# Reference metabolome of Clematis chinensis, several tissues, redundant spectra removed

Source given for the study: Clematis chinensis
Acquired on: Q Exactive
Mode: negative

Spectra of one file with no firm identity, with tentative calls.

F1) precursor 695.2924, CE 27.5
121.0297 11 C7H5O2- / 122.0376 13 C7H6O2-• / 147.0452 5 C9H7O2- / 165.0558 21 C9H9O3- / 179.0715 7 C10H11O3- / 346.1422 9 / 361.1658 100 C20H25O6- / 362.1690 7 / 505.2079 5 C26H33O10- (loss of C8H14O5)
Tentative composition C34H47O15-. (p = 0.79)

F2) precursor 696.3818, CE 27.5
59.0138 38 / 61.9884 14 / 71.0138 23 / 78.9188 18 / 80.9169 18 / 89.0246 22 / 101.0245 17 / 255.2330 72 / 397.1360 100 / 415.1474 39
Small ions: 101.0245 C4H5O3-, 89.0246 C3H5O3-, 71.0138 C3H3O2-, 59.0138 C2H3O2-. No confident formula. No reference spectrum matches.

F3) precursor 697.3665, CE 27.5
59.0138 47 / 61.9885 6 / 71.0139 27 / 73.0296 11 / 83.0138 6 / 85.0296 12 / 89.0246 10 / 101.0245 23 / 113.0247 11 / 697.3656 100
Small ions: 113.0247 C5H5O3-, 101.0245 C4H5O3-, 89.0246 C3H5O3-, 85.0296 C4H5O2-, 83.0138 C4H3O2-, 73.0296 C3H5O2-, 71.0139 C3H3O2-, 59.0138 C2H3O2-. No confident formula. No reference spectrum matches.

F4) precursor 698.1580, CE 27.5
61.9884 16 / 271.0249 34 / 299.0200 77 / 300.0261 8 / 301.0353 39 C15H9O7- / 446.0861 19 C21H18O11-• / 447.0931 10 C21H19O11- / 635.1622 100 / 636.1666 9 / 666.2309 24
Tentative composition C29H32NO19-. (p = 0.69)

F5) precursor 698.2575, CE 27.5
59.0139 23 C2H3O2- / 71.0139 11 C3H3O2- / 89.0246 8 C3H5O3- / 134.0614 15 C8H8NO- / 253.0982 7 C15H13N2O2- / 293.0923 7 C17H13N2O3- / 295.1092 10 C17H15N2O3- / 307.1093 10 C18H15N2O3- / 666.2311 100 C33H36N3O12- (loss of CH4O) / 698.2552 22 C34H40N3O13- (precursor)
Ion C34H40N3O13-, likely [M-H]- of C34H41N3O13; structure open. (p = 0.77)

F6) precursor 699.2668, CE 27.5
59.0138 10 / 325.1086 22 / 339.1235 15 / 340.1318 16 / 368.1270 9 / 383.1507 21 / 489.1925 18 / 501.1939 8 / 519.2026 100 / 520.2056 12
Precursor loses C6H12O6 to 519.2026. Small ions: 59.0138 C2H3O2-. No confident formula. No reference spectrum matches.

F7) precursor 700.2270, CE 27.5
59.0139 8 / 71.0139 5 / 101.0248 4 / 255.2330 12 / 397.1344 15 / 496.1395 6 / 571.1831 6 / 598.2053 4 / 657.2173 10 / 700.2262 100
Precursor loses C5H7NO3 to 571.1831. Small ions: 101.0248 C4H5O3-, 71.0139 C3H3O2-, 59.0139 C2H3O2-. Tentative formulas, best first: C34H38NO15- (score 0.23, explains 93%). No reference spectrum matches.

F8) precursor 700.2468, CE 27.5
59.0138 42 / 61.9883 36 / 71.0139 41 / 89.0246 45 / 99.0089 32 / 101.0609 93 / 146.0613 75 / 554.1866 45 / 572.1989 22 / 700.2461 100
Tentative formulas, best first: C31H42NO17- (score 0.79, explains 100%). If C31H42NO17-: main product ions: 572.1989 C25H34NO14-, 554.1866 C25H32NO13-, 146.0613 C9H8NO-, 101.0609 C5H9O2-, 99.0089 C4H3O3-, 89.0246 C3H5O3-, 71.0139 C3H3O2-, 59.0138 C2H3O2-. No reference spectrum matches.

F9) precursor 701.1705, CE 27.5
59.0138 30 C2H3O2- / 71.0139 23 C3H3O2- / 89.0245 21 C3H5O3- / 101.0245 24 C4H5O3- / 111.0453 20 C6H7O2- / 113.0246 24 C5H5O3- / 275.0775 27 C11H15O8- / 293.0881 100 C11H17O9- / 317.0879 62 C13H17O9- / 347.0985 22 C14H19O10-
Tentative composition C33H33O17-. (p = 0.59)

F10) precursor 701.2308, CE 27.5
85.0660 14 C5H9O- / 87.0088 14 C3H3O3- / 93.0347 72 C6H5O- / 134.0376 35 C8H6O2-• / 173.0457 19 C7H9O5- / 191.0563 100 C7H11O6- / 193.0508 29 C10H9O4- / 367.1032 13 C17H19O9- / 381.1194 25 C18H21O9- / 701.2305 72 C31H41O18- (precursor)
Tentative composition C31H41O18-. (p = 0.80)

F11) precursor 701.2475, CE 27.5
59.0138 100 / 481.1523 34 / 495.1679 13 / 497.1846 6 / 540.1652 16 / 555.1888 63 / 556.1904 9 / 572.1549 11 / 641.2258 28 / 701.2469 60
Precursor loses C2H4O2 to 641.2258, C6H10O4 to 555.1888. Tentative formulas, best first: C33H38FN4O12- (score 0.81, explains 100%). Top candidate: [M-H]- of C33H39FN4O12. If C33H38FN4O12-: peaks explained: 641.2258 C31H34FN4O10-, 59.0138 C2H3O2-. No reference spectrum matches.

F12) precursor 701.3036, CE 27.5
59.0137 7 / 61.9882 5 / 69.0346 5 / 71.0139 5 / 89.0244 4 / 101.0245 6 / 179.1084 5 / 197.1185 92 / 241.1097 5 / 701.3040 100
Small ions: 101.0245 C4H5O3-, 71.0139 C3H3O2-, 69.0346 C4H5O-, 59.0137 C2H3O2-. No confident formula. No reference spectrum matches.

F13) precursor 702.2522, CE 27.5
59.0139 80 C2H3O2- / 71.0139 38 C3H3O2- / 89.0246 34 C3H5O3- / 134.0613 79 C8H8NO- / 160.0405 37 C9H6NO2- / 192.0667 100 C10H10NO3- / 339.1353 31 C19H19N2O4- / 487.1728 46 C24H27N2O9- / 519.1989 86 C25H31N2O10- (loss of C8H9NO4) / 626.2355 31 C31H36N3O11- (loss of C2H4O3)
Ion C33H40N3O14-, likely [M-H]- of C33H41N3O14; structure open. (p = 0.79)

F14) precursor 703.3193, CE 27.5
59.0139 11 C2H3O2- / 99.0088 16 C4H3O3- / 125.0975 9 C8H13O- / 163.1133 10 C11H15O- / 181.1237 12 C11H17O2- / 197.1186 47 C11H17O3- / 207.1029 19 C12H15O3- / 225.1135 26 C12H17O4- / 243.1239 10 C12H19O5- / 703.3185 100 C33H51O16- (precursor)
Tentative composition C33H51O16-. (p = 0.81)

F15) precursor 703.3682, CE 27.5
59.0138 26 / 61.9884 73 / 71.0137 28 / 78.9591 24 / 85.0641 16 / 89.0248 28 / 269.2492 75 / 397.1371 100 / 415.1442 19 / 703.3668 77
Small ions: 89.0248 C3H5O3-, 71.0137 C3H3O2-, 59.0138 C2H3O2-. No confident formula. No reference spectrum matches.
